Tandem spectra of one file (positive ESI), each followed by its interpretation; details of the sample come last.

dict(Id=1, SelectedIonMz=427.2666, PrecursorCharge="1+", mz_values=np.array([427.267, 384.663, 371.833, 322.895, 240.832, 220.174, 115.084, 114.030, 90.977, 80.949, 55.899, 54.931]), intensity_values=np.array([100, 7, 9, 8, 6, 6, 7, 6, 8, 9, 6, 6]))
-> The ion is C21H40NaO7+. Another ion of the same compound would help confirm this. Retention 249 s.

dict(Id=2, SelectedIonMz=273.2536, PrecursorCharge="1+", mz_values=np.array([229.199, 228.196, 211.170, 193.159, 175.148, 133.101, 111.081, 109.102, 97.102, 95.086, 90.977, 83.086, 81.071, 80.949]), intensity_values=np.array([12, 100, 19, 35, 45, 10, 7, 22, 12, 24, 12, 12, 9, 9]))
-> Mass differences fit C2H7N to 228.196. Formula candidates: C15H33N2O2+, score 0.15. Retention 247 s.

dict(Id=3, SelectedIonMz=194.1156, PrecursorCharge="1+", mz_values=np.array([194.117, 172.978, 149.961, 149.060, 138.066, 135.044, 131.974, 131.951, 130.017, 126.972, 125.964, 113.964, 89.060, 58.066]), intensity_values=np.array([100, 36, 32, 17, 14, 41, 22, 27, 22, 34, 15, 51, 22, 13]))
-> Reads as inorganic or metal-containing ion. This scan alone may not settle the call. Retention 249 s.

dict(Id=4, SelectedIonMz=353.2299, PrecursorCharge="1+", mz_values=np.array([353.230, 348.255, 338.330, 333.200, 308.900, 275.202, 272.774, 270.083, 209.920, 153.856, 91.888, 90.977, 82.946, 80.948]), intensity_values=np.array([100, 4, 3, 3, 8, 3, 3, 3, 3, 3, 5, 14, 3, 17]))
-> The ion is C18H34NaO5+. Another ion of the same compound would help confirm this. Retention 248 s.

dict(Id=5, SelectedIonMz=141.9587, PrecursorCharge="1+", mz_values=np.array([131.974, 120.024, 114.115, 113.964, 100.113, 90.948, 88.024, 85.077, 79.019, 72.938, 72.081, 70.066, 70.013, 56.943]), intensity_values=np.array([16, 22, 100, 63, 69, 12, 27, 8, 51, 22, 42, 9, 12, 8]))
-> Probably not a sample metabolite as such: iron adduct ion, FeC3H4NO2+. This scan alone may not settle the call. Retention 254 s.

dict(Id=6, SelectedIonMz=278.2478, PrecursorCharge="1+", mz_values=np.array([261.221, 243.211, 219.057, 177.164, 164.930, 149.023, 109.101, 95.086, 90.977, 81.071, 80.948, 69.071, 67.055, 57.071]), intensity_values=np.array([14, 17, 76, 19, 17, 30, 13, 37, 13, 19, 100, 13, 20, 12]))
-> Ion formula probably C18H32NO+. Much of the strong signal is not assigned to this ion. Retention 249 s.

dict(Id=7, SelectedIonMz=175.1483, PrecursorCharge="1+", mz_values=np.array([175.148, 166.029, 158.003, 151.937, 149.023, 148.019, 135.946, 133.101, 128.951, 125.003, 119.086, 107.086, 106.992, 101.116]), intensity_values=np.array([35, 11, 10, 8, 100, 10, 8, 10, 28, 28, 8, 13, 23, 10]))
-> Ion formula probably C13H19+. This scan alone may not settle the call. Much of the strong signal is not assigned to this ion. Retention 250 s.

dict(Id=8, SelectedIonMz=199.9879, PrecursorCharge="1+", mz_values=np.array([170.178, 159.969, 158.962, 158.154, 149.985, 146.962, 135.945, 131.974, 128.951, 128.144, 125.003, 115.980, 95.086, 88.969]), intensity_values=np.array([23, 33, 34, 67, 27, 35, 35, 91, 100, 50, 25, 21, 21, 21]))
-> Reads as inorganic or metal-containing ion. Retention 247 s.

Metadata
Instrument: Q Exactive
Study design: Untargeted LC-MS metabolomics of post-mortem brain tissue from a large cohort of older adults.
This injection: run type: blank
Data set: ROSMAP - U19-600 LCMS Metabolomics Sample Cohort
